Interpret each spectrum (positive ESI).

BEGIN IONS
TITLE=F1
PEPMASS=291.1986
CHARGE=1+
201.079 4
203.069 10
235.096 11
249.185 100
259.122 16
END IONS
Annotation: Ion formula C18H27O3+; adduct and structure open. A better scan would help confirm this. tR 698 s.

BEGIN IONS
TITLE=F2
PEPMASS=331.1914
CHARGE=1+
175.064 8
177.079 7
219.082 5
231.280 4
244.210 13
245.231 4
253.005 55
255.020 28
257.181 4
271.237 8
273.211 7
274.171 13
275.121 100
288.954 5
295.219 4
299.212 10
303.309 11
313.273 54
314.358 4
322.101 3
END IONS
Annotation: Ion formula C18H28NaO4+; adduct and structure open. Another ion of the same compound would help confirm this. Much of the strong signal is not assigned to this ion. tR 699 s.

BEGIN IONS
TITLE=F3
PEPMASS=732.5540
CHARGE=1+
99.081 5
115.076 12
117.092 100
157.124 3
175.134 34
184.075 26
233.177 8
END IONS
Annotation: [M+NH4]+ of C36H74O13, probably PPG (12), CC(O)COC(C)COC(C)COC(C)COC(C)COC(C)COC(C)COC(C)COC(C)COC(C)COC(C)COC(C)CO. Estimated probability 0.87. tR 705 s.
Structure candidates for C36H74O13 [M+NH4]+, most likely first: 0.87 PPG (12), CC(O)COC(C)COC(C)COC(C)COC(C)COC(C)COC(C)COC(C)COC(C)COC(C)COC(C)COC(C)CO; 0.13 none of these
Peak assignments: 233.177 = C12H25O4+; 184.075 = C9H12O4+•; 175.134 = C9H19O3+; 117.092 = C6H13O2+; 115.076 = C6H11O2+; 99.081 = C6H11O+

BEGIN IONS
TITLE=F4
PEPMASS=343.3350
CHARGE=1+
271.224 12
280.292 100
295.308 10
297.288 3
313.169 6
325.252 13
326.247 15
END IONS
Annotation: Best ion formula, uncertain: C20H43N2O2+. Much of the strong signal is not assigned to this ion. tR 734 s.

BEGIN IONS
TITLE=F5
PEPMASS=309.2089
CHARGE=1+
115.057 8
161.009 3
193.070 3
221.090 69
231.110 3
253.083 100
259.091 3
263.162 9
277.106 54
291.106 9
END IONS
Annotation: Ion formula C18H29O4+; adduct and structure open. A better scan would help confirm this. Much of the strong signal is not assigned to this ion. tR 737 s.

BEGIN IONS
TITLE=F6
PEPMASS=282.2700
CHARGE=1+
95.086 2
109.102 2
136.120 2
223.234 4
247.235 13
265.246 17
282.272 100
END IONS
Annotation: Unassigned. tR 739 s.

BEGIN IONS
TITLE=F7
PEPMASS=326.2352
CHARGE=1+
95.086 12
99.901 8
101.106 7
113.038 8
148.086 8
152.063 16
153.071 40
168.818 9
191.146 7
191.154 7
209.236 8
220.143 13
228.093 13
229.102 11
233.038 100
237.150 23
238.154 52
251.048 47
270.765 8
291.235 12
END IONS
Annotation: Best ion formula, uncertain: C18H32NO4+. tR 740 s.

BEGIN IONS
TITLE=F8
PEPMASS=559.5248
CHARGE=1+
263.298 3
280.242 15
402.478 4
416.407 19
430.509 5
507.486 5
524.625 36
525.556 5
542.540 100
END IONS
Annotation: Best ion formula, uncertain: C36H67N2O2+. A better scan would help confirm this. Much of the strong signal is not assigned to this ion. tR 742 s.

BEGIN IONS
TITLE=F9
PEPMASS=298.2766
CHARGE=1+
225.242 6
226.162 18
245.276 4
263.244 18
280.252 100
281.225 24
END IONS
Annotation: Best ion formula, uncertain: C18H36NO2+. A better scan would help confirm this. Much of the strong signal is not assigned to this ion. tR 760 s.

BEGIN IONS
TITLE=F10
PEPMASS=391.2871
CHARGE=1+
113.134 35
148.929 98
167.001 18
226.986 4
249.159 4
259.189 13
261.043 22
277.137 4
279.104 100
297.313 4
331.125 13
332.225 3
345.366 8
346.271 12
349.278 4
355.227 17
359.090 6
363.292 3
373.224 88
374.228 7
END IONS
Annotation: Ion formula C24H39O4+; adduct and structure open. A better scan would help confirm this. Much of the strong signal is not assigned to this ion. tR 761 s.

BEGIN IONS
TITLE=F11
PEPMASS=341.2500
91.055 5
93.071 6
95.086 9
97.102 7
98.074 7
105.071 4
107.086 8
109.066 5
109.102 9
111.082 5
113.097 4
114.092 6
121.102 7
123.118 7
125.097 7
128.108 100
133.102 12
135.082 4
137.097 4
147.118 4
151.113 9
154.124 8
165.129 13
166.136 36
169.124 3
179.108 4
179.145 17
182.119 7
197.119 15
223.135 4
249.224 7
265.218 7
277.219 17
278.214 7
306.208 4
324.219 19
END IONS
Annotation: By mass alone: 165.129 C11H17O+, 151.113 C10H15O+, 133.102 C10H13+, 128.108 C7H14NO+, 125.097 C8H13O+, 123.118 C9H15+, 121.102 C9H13+, 114.092 C6H12NO+, 109.102 C8H13+, 107.086 C8H11+, 97.102 C7H13+, 95.086 C7H11+, 93.071 C7H9+. tR 768 s.

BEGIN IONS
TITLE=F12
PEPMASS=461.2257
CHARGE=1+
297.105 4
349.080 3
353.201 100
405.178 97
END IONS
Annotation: Tentative formulas, best first: C23H33N4O4S+, score 0.16. tR 773 s.

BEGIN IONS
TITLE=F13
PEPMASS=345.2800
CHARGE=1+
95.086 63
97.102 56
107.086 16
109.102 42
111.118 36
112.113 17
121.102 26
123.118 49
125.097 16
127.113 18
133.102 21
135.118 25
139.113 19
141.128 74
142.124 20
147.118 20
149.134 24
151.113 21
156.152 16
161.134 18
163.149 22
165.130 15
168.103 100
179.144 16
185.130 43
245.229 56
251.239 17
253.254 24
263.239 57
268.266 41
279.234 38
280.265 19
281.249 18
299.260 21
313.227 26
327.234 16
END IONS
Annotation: By mass alone: 165.130 C11H17O+, 163.149 C12H19+, 161.134 C12H17+, 151.113 C10H15O+, 149.134 C11H17+, 147.118 C11H15+, 141.128 C9H17O+, 139.113 C9H15O+, 135.118 C10H15+, 133.102 C10H13+, 127.113 C8H15O+, 125.097 C8H13O+, 123.118 C9H15+, 121.102 C9H13+, 112.113 C7H14N+, 111.118 C8H15+, 109.102 C8H13+, 107.086 C8H11+, 97.102 C7H13+, 95.086 C7H11+. tR 775 s.

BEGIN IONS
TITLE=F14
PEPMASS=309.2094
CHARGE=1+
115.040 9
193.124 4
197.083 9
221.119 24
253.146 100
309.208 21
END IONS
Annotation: Likely formula C18H28O4 ([M+H]+, ion C18H29O4+). Estimated probability 0.82. tR 802 s.
Peak assignments: 309.208 = C18H29O4+ precursor; 253.146 = C14H21O4+; 221.119 = C13H17O3+; 197.083 = C10H13O4+; 115.040 = C5H7O3+

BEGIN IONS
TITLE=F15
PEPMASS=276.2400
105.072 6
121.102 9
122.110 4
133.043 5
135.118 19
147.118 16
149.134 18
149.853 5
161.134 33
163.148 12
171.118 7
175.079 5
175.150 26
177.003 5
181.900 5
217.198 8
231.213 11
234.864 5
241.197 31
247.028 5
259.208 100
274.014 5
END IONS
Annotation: No annotation. tR 806 s.

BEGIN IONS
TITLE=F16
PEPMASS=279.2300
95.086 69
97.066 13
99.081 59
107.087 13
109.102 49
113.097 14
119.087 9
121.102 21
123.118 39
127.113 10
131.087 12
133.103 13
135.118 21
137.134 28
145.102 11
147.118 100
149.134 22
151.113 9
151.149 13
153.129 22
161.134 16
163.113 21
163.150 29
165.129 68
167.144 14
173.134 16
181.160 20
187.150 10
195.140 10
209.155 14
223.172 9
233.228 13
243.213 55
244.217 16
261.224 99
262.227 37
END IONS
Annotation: By mass alone: 127.113 C8H15O+, 113.097 C7H13O+, 99.081 C6H11O+. tR 817 s.

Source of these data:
Species: Mus musculus
Instrument: LTQ Orbitrap Velos
Preparation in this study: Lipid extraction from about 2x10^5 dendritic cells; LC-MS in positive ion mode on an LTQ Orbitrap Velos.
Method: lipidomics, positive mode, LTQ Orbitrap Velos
Treatment: untreated
Material: dendritic cells
Time: 0 h
Data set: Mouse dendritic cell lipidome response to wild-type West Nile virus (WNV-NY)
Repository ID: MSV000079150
